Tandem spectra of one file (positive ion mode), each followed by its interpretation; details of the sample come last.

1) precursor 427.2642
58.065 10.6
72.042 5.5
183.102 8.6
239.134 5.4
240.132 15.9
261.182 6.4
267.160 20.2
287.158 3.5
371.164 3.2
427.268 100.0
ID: Best ion formula, uncertain: C21H40NaO7+. This scan alone may not settle the call. It comes off at 2.3 min.

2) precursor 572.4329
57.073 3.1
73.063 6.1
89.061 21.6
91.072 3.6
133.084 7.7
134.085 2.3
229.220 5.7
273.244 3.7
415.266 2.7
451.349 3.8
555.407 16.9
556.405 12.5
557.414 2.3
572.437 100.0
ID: Composition C28H62NO10+; not identified further. This scan alone may not settle the call. It comes off at 2.3 min.
Assigned peaks: 73.063 = C4H9O+; 89.061 = C4H9O2+; 273.244 = C16H33O3+; 555.407 = C28H59O10+ loss of NH3; 556.405 = C27H58NO10+ loss of CH4; 572.437 = C28H62NO10+ precursor

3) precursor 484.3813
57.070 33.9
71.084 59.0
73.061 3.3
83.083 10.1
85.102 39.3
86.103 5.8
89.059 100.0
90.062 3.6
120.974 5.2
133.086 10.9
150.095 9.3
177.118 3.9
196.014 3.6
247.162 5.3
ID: [M+NH4]+ of C24H50O8; a weak lead is CCCCCCCCCCOCCOCCOCCOCCOCCOCCOCCO or something close to it. Class: Organooxygen compounds. It comes off at 2.4 min.
Ranked candidates for C24H50O8 [M+NH4]+: CCCCCCCCCCOCCOCCOCCOCCOCCOCCOCCO (0.63); none of these (0.37)
Assigned peaks: 57.070 = C4H9+; 71.084 = C5H11+; 85.102 = C6H13+; 89.059 = C4H9O2+; 133.086 = C6H13O3+

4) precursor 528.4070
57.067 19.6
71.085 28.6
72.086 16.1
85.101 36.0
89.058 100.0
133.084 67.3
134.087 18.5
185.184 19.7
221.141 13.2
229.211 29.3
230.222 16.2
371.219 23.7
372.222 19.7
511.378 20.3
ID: [M+NH4]+ of C26H54O9; a weak lead is CCCCCCCCCCOCCOCCOCCOCCOCCOCCOCCOCCO or something close to it. Class: Organooxygen compounds. It comes off at 2.4 min.
Ranked candidates for C26H54O9 [M+NH4]+: CCCCCCCCCCOCCOCCOCCOCCOCCOCCOCCOCCO (0.65); none of these (0.35)
Assigned peaks: 71.085 = C5H11+; 85.101 = C6H13+; 89.058 = C4H9O2+; 372.222 = C15H34NO9+ loss of C11H24; 511.378 = C26H55O9+ loss of NH3

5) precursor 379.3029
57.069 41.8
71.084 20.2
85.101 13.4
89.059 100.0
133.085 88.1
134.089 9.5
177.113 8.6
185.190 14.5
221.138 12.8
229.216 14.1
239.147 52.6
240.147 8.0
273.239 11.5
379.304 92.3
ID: C20H43O6+; most likely C20H42O6 as [M+H]+. No structure assigned. Class: Organooxygen compounds. It comes off at 2.4 min.
Ranked candidates for C20H42O6 [M+H]+: 2-[2-[2-[2-(2-decoxyethoxy)ethoxy]ethoxy]ethoxy]ethanol, CCCCCCCCCCOCCOCCOCCOCCOCCO (0.30); CCCCCCCCC(C)OCCOCCOCCOCCOCCO (0.17); CCCCCCC(C)CCOCCOCCOCCOCCOCCO (0.04); none of these (0.49)
Assigned peaks: 57.069 = C4H9+; 71.084 = C5H11+; 85.101 = C6H13+; 89.059 = C4H9O2+; 133.085 = C6H13O3+; 177.113 = C8H17O4+; 185.190 = C12H25O+ loss of C8H18O5; 221.138 = C10H21O5+ loss of C10H22O; 229.216 = C14H29O2+ loss of C6H14O4; 239.147 = C10H23O6+ loss of C10H20; 273.239 = C16H33O3+ loss of C4H10O3; 379.304 = C20H43O6+ precursor

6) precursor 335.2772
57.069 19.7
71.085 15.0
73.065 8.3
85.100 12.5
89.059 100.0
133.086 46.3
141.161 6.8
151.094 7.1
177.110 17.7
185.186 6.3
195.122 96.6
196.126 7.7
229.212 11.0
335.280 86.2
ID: [M+H]+ of C18H38O5; a weak lead is 2-[2-[2-(2-decoxyethoxy)ethoxy]ethoxy]ethanol, CCCCCCCCCCOCCOCCOCCOCCO or something close to it. Class: Organooxygen compounds. It comes off at 2.4 min.
Ranked candidates for C18H38O5 [M+H]+: 2-[2-[2-(2-decoxyethoxy)ethoxy]ethoxy]ethanol, CCCCCCCCCCOCCOCCOCCOCCO (0.54); 2-[2-[2-[2-(3-methylnonoxy)ethoxy]ethoxy]ethoxy]ethanol, CCCCCCC(C)CCOCCOCCOCCOCCO (0.06); 2-[2-[2-[2-(2-methylnonoxy)ethoxy]ethoxy]ethoxy]ethanol, CCCCCCCC(C)COCCOCCOCCOCCO (0.03); none of these (0.37)
Assigned peaks: 57.069 = C4H9+; 71.085 = C5H11+; 73.065 = C4H9O+; 85.100 = C6H13+; 195.122 = C8H19O5+ loss of C10H20; 335.280 = C18H39O5+ precursor

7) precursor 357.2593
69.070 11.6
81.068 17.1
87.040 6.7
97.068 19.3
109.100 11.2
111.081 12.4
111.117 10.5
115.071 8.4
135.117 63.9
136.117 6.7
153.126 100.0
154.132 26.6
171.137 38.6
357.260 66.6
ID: Best ion formula, uncertain: C20H37O5+. This scan alone may not settle the call. It comes off at 2.4 min.
Assigned peaks: 69.070 = C5H9+; 81.068 = C6H9+; 109.100 = C8H13+; 111.081 = C7H11O+; 111.117 = C8H15+; 135.117 = C10H15+; 153.126 = C10H17O+; 171.137 = C10H19O2+ loss of C10H18O3; 357.260 = C20H37O5+ precursor

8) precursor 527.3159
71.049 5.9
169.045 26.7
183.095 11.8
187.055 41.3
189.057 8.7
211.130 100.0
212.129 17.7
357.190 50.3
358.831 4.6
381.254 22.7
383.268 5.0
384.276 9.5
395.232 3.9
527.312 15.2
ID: [M+Na]+ of C26H48O9; probably Rha-C10-C10, CCCCCCCC(CC(=O)O)OC(=O)CC(CCCCCCC)OC1OC(C)C(O)C(O)C1O or a near isomer. Class: Fatty Acyls. It comes off at 2.4 min.
Ranked candidates for C26H48O9 [M+Na]+: Rha-C10-C10, CCCCCCCC(CC(=O)O)OC(=O)CC(CCCCCCC)OC1OC(C)C(O)C(O)C1O (0.78); none of these (0.22)
Assigned peaks: 71.049 = C4H7O+; 169.045 = C6H10NaO4+; 211.130 = C10H20NaO3+; 527.312 = C26H48NaO9+ precursor

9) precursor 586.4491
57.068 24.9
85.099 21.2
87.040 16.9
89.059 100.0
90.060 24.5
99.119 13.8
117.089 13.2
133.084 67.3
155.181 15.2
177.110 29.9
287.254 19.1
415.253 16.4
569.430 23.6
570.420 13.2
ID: C29H64NO10+; most likely C29H60O10 as [M+NH4]+. No structure assigned. This scan alone may not settle the call. It comes off at 2.5 min.
Ranked candidates for C29H60O10 [M+NH4]+: CCCCCCCCCCCOCCOCCOCCOCCOCCOCCOCCOCCOCCO (0.35); CCCCCCCCCCCCCOCOCOCCOCCOCCOCCOCCOCCOCCO (0.08); CCCCCCOCCOCCOCCOCCOCCOCCOCCOCCOCCOCCCCC (0.03); none of these (0.54)
Assigned peaks: 57.068 = C4H9+; 89.059 = C4H9O2+; 133.084 = C6H13O3+; 177.110 = C8H17O4+; 415.253 = C18H39O10+ loss of C11H25N; 570.420 = C28H60NO10+ loss of CH4

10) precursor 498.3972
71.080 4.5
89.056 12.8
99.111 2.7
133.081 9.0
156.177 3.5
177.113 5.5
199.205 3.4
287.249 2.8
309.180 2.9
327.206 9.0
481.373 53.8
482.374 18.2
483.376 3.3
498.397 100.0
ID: C25H56NO8+; most likely C25H52O8 as [M+NH4]+. No structure assigned. Class: Organooxygen compounds. This scan alone may not settle the call. It comes off at 2.5 min.
Ranked candidates for C25H52O8 [M+NH4]+: CCCCCCCCCCCOCCOCCOCCOCCOCCOCCOCCO (0.42); none of these (0.58)
Assigned peaks: 177.113 = C8H17O4+; 199.205 = C13H27O+; 481.373 = C25H53O8+ loss of NH3; 498.397 = C25H56NO8+ precursor

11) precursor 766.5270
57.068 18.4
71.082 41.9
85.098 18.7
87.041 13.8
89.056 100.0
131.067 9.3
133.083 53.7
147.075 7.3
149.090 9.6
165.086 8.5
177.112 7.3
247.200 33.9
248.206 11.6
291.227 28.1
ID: Composition C39H76NO13+; not identified further. This scan alone may not settle the call. Much of the strong signal is not assigned to this ion. It comes off at 2.5 min.

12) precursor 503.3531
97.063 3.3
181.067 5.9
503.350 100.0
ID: Best ion formula, uncertain: C25H52NaO8+. This ion alone may not settle the call. It comes off at 2.5 min.

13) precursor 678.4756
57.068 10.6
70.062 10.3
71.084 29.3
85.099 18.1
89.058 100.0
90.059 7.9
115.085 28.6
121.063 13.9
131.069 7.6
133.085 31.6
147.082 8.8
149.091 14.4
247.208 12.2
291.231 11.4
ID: [M+NH4]+ of C35H64O11; a weak lead is CC(C)CCCCCCc1ccc(OCCOCCOCCOCCOCCOCCOCCOCCOCCOCCO)cc1 or something close to it. Class: Phenol ethers. It comes off at 2.5 min.
Ranked candidates for C35H64O11 [M+NH4]+: CCCCCCCCCc1ccc(OCCOCCOCCOCCOCCOCCOCCOCCOCCOCCO)cc1 (0.29); CCCCCCC(C)(C)c1ccc(OCCOCCOCCOCCOCCOCCOCCOCCOCCOCCO)cc1 (0.14); CC(C)C(C)CC(C)(C)c1ccc(OCCOCCOCCOCCOCCOCCOCCOCCOCCOCCO)cc1 (0.06); CC(C)CCCCCCc1ccc(OCCOCCOCCOCCOCCOCCOCCOCCOCCOCCO)cc1 (0.03); none of these (0.48)
Assigned peaks: 57.068 = C4H9+; 71.084 = C5H11+; 85.099 = C6H13+; 89.058 = C4H9O2+; 121.063 = C8H9O+; 131.069 = C6H11O3+; 133.085 = C6H13O3+; 291.231 = C19H31O2+

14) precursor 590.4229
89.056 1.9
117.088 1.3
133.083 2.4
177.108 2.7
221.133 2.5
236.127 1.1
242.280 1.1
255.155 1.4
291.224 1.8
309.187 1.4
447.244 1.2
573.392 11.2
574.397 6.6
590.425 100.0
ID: Best ion formula, uncertain: C31H60NO9+. This scan alone may not settle the call. It comes off at 2.5 min.
Assigned peaks: 221.133 = C17H17+; 236.127 = C13H18NO3+; 309.187 = C14H29O7+; 573.392 = C31H57O9+ loss of NH3; 574.397 = C30H56NO9+ loss of CH4; 590.425 = C31H60NO9+ precursor

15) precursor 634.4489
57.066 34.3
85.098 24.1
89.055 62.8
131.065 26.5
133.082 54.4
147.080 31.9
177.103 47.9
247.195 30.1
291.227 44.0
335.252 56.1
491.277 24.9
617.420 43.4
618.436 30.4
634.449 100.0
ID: Composition C33H64NO10+; not identified further. Much of the strong signal is not assigned to this ion. It comes off at 2.5 min.

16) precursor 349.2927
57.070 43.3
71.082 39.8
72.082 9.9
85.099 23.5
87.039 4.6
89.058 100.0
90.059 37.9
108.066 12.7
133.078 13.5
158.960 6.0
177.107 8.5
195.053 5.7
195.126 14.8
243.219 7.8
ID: Composition C19H41O5+; not identified further. This scan alone may not settle the call. It comes off at 2.5 min.
Assigned peaks: 57.070 = C4H9+

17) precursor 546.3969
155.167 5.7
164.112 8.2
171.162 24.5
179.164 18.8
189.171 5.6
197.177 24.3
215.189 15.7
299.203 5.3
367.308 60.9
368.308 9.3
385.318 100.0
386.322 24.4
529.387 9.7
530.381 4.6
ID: Composition C29H56NO8+; not identified further. This scan alone may not settle the call. It comes off at 2.5 min.

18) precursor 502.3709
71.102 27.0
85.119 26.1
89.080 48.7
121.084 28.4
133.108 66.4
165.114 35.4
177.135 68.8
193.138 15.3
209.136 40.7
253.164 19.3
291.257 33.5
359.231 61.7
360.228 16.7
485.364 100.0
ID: Best ion formula, uncertain: C27H52NO7+. This scan alone may not settle the call. It comes off at 2.5 min.
Assigned peaks: 121.084 = C5H13O3+; 209.136 = C9H21O5+; 253.164 = C11H25O6+

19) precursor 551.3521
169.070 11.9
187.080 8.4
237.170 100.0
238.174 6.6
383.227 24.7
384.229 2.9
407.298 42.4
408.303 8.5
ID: Best ion formula, uncertain: C29H52NaO8+. This ion alone may not settle the call. It comes off at 2.5 min.
Assigned peaks: 169.070 = C5H13O6+; 237.170 = C11H25O5+; 407.298 = C21H43O7+ loss of C8H9NaO

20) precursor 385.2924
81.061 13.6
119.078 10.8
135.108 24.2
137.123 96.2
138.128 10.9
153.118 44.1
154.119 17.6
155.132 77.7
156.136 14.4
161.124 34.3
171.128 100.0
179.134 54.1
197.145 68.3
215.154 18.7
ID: Best ion formula, uncertain: C20H42NaO5+. This ion alone may not settle the call. Much of the strong signal is not assigned to this ion. It comes off at 2.6 min.

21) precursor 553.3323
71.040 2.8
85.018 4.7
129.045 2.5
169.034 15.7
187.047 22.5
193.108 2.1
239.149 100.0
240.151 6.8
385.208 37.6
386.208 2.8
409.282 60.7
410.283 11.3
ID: C28H50NaO9+; most likely C28H50O9 as [M+Na]+. No structure assigned. Class: Fatty Acyls. This scan alone may not settle the call. It comes off at 2.6 min.
Ranked candidates for C28H50O9 [M+Na]+: CCCCCCC=CCC(CC(=O)OC(CCCCCCC)CC(=O)O)OC1OC(C)C(O)C(O)C1O (0.30); CCCCC=CCC(CC(=O)OC(CCCCCCCCC)CC(=O)O)OC1OC(C)C(O)C(O)C1O (0.05); none of these (0.65)
Assigned peaks: 169.034 = C4H9O7+; 239.149 = C10H23O6+; 409.282 = C20H41O8+ loss of C8H9NaO

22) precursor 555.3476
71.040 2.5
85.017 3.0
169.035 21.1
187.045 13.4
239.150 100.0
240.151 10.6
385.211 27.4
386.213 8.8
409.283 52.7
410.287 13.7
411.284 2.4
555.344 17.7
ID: [M+Na]+ of C28H52O9; a weak lead is CCCCCCCCCC(CC(=O)OC(CCCCCCC)CC(=O)O)OC1OC(C)C(O)C(O)C1O or something close to it. Class: Fatty Acyls. This scan alone may not settle the call. It comes off at 2.6 min.
Ranked candidates for C28H52O9 [M+Na]+: CCCCCCCCCC(CC(=O)OC(CCCCCCC)CC(=O)O)OC1OC(C)C(O)C(O)C1O (0.31); CCCCCCCCCC(CC(=O)O)OC(=O)CC(CCCCCCC)OC1OC(C)C(O)C(O)C1O (0.08); none of these (0.61)
Assigned peaks: 169.035 = C4H9O7+; 187.045 = C4H11O8+; 239.150 = C10H23O6+; 555.344 = C28H52NaO9+ precursor

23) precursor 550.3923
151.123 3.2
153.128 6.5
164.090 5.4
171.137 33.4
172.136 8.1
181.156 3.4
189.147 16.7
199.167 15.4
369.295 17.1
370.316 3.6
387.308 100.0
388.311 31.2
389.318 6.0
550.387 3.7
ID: [M+NH4]+ of C28H52O9; a weak lead is CCCCCCCCCCCC(CC(=O)OC(CCCCC)CC(=O)O)OC1OC(C)C(O)C(O)C1O or something close to it. Class: Fatty Acyls. It comes off at 2.6 min.
Assigned peaks: 153.128 = C10H17O+; 164.090 = C6H14NO4+; 171.137 = C10H19O2+; 189.147 = C10H21O3+; 199.167 = C12H23O2+; 387.308 = C22H43O5+ loss of C6H13NO4; 550.387 = C28H56NO9+ precursor

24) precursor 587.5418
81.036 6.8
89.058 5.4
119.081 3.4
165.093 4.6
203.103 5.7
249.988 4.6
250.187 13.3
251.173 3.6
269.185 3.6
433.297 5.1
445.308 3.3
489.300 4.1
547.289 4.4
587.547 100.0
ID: Composition C36H72N2NaO2+; not identified further. This ion alone may not settle the call. It comes off at 2.8 min.

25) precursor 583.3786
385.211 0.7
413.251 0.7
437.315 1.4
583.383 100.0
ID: Composition C30H56NaO9+; not identified further. This scan alone may not settle the call. It comes off at 2.8 min.

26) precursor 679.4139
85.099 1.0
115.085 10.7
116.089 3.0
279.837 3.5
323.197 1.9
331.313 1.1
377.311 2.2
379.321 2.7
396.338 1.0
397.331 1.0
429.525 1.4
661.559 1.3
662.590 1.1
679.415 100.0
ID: Composition C39H60NaO8+; not identified further. This ion alone may not settle the call. It comes off at 2.8 min.

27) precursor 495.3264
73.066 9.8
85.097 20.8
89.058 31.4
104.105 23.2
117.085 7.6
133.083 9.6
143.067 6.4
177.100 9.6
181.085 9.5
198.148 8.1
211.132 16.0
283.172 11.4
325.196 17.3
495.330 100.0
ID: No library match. No confident formula. Low-mass fragments fit 89.058 C4H9O2+, 73.066 C4H9O+. It comes off at 2.8 min.

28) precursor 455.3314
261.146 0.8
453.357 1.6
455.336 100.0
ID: Best ion formula, uncertain: C24H48NaO6+. This scan alone may not settle the call. It comes off at 2.8 min.

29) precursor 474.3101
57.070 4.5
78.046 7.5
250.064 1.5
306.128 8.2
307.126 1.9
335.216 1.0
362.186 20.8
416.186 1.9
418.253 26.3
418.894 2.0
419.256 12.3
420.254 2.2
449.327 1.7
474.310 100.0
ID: Best ion formula, uncertain: C28H45NO3P+. It comes off at 2.9 min.
Ranked candidates for C28H44NO3P [M+H]+: CC(C)(C)c1ccc(OP(N)(=O)Oc2ccc(C(C)(C)C)cc2C(C)(C)C)c(C(C)(C)C)c1 (in silico) (0.13); none of these (0.87)
Assigned peaks: 57.070 = C4H9+; 362.186 = C20H29NO3P+ loss of C8H16; 418.253 = C24H37NO3P+ loss of C4H8; 474.310 = C28H45NO3P+ precursor

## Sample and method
Organism: Antarctic bacteria
MS platform: Agilent QTOF
Study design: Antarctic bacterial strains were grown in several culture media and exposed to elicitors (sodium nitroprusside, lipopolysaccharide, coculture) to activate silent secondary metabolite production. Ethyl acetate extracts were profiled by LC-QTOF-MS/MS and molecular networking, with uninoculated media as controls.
Medium: CGA
Treatment: untreated control
Project: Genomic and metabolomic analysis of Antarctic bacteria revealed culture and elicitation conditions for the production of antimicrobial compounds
Tags: Metabolome, Antarctic, Bacteria
Repository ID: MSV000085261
